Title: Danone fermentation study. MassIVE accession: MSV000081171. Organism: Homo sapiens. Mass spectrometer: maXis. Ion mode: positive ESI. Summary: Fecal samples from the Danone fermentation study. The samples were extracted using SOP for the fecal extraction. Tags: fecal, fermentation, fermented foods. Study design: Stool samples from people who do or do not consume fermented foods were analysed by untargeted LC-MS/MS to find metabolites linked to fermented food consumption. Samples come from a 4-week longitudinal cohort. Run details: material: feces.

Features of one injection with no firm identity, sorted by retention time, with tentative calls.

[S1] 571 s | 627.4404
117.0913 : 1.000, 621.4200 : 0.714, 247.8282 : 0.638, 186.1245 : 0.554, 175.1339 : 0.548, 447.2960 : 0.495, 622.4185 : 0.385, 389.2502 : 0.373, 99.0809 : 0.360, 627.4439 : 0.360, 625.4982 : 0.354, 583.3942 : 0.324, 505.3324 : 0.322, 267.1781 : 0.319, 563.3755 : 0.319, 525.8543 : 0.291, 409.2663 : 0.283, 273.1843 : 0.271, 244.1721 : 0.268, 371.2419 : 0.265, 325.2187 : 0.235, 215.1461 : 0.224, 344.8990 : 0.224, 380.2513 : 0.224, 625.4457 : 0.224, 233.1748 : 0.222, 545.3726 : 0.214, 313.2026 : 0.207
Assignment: Fragments with one fitting formula: 117.0913 C6H13O2+, 99.0809 C6H11O+. Formula: undetermined. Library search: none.

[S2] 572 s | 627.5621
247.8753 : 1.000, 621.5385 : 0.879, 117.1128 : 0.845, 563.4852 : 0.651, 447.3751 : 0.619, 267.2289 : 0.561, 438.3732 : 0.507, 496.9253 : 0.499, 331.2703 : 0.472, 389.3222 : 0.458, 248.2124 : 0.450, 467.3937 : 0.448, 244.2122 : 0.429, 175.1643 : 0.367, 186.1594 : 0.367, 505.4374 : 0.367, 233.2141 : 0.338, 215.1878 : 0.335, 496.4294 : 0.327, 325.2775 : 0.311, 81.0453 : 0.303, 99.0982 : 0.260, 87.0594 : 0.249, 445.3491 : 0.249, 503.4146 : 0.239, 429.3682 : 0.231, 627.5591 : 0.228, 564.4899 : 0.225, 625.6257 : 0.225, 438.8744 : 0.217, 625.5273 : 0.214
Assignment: Fragments with one fitting formula: 117.1128 C4H13N4+, 81.0453 C4H5N2+. Formula: undetermined. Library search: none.

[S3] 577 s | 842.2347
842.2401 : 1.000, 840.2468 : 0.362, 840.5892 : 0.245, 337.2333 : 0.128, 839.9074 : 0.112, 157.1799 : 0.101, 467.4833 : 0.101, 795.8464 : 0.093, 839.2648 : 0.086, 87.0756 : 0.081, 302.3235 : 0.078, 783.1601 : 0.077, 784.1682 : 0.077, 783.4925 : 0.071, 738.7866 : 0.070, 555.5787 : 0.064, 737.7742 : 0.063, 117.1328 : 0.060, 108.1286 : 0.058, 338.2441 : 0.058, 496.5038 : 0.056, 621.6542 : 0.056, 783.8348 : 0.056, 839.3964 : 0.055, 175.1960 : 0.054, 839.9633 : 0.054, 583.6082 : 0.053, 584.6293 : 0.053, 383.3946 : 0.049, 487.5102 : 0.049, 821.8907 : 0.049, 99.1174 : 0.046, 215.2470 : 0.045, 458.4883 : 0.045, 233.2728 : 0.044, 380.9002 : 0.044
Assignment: Neutral losses: C3H9N to 783.1601. Fragments with one fitting formula: 99.1174 C7H15+. Formula: undetermined. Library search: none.

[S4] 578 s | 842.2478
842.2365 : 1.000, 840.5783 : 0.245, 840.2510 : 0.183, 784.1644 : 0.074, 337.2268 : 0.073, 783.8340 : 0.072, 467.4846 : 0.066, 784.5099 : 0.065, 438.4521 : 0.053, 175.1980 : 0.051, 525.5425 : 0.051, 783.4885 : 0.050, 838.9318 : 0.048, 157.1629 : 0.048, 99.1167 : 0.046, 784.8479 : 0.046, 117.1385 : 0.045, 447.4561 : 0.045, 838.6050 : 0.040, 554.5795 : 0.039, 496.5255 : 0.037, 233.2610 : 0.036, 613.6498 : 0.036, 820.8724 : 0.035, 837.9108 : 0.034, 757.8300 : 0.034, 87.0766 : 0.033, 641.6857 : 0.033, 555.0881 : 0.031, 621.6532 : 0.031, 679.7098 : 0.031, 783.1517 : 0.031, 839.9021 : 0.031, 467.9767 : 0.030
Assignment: Fragments with one fitting formula: 117.1385 C6H17N2+, 99.1167 C7H15+. Formula: undetermined. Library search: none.

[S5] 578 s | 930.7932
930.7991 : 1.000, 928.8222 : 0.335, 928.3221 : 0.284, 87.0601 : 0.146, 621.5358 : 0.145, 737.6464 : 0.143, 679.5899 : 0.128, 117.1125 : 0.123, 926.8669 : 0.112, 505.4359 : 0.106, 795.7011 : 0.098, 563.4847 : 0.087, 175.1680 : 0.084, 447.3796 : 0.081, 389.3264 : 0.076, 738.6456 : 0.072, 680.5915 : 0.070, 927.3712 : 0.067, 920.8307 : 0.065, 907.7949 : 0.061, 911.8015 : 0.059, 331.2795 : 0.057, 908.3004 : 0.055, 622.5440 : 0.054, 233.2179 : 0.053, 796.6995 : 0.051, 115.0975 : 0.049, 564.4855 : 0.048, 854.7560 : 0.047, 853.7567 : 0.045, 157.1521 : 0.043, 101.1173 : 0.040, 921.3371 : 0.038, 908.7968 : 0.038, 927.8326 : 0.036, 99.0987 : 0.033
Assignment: Fragments with one fitting formula: 117.1125 C4H13N4+, 115.0975 C4H11N4+. Formula: undetermined. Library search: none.

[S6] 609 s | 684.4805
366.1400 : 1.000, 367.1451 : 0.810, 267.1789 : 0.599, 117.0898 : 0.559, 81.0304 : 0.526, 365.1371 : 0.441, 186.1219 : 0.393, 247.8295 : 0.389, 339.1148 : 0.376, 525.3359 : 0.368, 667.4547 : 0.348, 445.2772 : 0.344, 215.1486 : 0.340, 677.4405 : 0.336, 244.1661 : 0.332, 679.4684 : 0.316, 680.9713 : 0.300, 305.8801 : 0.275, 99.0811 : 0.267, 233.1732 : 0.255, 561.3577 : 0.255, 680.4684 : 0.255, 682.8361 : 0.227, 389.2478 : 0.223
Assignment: Neutral losses: NH3 to 667.4547. Fragments with one fitting formula: 99.0811 C6H11O+. Formula: undetermined. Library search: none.

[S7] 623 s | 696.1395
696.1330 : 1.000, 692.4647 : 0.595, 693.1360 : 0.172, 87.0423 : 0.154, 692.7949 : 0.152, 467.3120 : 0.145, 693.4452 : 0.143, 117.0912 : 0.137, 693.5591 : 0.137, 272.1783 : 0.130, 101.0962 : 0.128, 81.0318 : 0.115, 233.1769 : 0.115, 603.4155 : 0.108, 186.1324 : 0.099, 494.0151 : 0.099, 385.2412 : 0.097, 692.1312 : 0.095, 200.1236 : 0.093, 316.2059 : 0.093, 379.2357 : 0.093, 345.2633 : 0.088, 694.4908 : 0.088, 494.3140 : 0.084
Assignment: Fragments with one fitting formula: 117.0912 C6H13O2+, 101.0962 C6H13O+. Formula: undetermined. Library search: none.

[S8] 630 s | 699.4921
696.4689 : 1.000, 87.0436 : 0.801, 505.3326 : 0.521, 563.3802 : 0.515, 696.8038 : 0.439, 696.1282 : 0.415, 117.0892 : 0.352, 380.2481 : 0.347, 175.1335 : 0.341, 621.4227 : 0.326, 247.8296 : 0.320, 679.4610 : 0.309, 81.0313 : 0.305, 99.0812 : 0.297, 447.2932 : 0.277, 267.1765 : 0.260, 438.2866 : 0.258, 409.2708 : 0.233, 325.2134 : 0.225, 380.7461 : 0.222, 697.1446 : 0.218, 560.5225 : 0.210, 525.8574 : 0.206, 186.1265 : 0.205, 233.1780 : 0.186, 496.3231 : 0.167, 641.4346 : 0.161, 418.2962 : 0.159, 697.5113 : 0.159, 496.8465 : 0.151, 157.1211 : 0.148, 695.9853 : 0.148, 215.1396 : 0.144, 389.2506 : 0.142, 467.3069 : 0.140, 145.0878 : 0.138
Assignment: Fragments with one fitting formula: 99.0812 C6H11O+, 87.0436 C4H7O2+. Formula: undetermined. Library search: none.

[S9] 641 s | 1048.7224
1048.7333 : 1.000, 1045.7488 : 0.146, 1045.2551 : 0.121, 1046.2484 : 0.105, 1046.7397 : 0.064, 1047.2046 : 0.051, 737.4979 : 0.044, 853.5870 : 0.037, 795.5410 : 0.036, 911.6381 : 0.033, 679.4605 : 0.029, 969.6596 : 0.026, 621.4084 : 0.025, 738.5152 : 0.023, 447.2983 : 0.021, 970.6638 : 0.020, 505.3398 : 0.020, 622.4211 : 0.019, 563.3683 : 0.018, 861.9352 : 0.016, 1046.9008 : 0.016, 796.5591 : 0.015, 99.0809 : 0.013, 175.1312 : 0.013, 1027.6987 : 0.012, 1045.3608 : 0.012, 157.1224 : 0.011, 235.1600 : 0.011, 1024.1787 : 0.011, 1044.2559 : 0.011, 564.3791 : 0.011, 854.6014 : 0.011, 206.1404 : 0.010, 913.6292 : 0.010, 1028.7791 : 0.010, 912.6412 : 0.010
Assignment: Fragments with one fitting formula: 157.1224 C9H17O2+, 99.0809 C6H11O+. Formula: undetermined. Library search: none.

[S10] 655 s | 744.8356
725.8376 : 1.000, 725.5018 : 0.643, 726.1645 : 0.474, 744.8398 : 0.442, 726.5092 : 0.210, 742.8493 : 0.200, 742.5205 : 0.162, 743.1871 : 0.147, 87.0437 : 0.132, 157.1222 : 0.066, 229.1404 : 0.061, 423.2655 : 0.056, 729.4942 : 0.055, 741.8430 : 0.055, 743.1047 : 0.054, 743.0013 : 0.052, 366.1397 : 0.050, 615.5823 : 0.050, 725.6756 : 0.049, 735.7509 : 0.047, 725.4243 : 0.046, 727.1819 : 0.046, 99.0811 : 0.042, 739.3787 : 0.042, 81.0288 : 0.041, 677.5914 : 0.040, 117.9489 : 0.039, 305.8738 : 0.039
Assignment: Fragments with one fitting formula: 157.1222 C9H17O2+, 87.0437 C4H7O2+. Formula: undetermined. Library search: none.

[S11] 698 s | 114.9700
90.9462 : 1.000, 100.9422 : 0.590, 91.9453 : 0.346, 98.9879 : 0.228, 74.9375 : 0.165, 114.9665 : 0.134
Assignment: Reads as inorganic or metal-containing ion. Estimated probability 0.80.

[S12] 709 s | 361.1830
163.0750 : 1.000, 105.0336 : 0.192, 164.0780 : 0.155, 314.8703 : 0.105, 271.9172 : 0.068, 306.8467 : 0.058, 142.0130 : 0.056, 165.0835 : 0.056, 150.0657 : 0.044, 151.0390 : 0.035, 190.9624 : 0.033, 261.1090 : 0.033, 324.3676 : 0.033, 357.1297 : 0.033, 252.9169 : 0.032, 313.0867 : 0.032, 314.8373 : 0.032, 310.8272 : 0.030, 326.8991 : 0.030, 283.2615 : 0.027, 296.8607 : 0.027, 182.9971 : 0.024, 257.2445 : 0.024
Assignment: Tentative composition C20H26NO5+. What was isolated is the M+1 isotope of that ion. Estimated probability 0.59.

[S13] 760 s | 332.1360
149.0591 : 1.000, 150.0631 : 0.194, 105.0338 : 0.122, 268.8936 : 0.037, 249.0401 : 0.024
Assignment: Formula: undetermined. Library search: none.

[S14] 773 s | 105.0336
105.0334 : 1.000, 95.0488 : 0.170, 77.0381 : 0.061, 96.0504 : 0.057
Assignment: Tentative composition C7H5O+.

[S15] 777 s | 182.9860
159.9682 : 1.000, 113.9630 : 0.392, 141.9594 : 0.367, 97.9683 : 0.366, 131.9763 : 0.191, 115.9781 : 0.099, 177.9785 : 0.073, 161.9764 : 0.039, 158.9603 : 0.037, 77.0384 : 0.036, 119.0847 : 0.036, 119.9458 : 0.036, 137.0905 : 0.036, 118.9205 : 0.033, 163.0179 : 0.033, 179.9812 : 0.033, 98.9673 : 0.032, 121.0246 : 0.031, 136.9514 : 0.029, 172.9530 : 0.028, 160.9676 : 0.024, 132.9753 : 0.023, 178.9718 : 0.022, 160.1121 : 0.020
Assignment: Reads as inorganic or metal-containing ion. Estimated probability 0.80.
